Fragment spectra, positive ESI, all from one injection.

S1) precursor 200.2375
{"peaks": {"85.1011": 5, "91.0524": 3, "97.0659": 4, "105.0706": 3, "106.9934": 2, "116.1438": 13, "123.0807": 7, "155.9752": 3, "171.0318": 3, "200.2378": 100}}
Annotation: Tentative composition C13H30N+. RT 304 s.

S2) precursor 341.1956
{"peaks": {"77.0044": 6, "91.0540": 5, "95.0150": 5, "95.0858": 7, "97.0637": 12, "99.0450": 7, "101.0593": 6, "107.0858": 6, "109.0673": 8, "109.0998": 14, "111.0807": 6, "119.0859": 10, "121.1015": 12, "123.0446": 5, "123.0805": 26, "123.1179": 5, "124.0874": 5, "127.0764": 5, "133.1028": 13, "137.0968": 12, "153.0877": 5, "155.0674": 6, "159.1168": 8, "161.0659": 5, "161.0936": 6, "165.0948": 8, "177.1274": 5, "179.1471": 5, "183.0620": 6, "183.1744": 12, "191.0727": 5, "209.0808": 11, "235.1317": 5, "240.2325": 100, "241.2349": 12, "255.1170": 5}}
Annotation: Fragments with one fitting formula: 119.0859 C9H11+, 107.0858 C8H11+, 95.0858 C7H11+. No confident formula. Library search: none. RT 331 s.

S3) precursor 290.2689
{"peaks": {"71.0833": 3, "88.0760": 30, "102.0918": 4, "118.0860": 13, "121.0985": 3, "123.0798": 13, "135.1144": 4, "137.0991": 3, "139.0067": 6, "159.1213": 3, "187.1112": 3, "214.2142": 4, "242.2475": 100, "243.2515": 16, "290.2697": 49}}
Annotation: Tentative composition C16H36NO3+. Confidence 0.50. RT 337 s.
Fragment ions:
- 88.0760: C4H10NO+
- 118.0860: C5H12NO2+
- 242.2475: C15H32NO+ (loss of CH4O2)
- 290.2697: C16H36NO3+ (precursor)
Ranked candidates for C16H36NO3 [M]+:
- dodecyl-hydroxy-bis(2-hydroxyethyl)azanium, CCCCCCCCCCCC[N+](O)(CCO)CCO: 0.43
- other: 0.57

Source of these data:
Instrument: maXis
Method: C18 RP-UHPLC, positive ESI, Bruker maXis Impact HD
Run type: blank
Project: feeding study
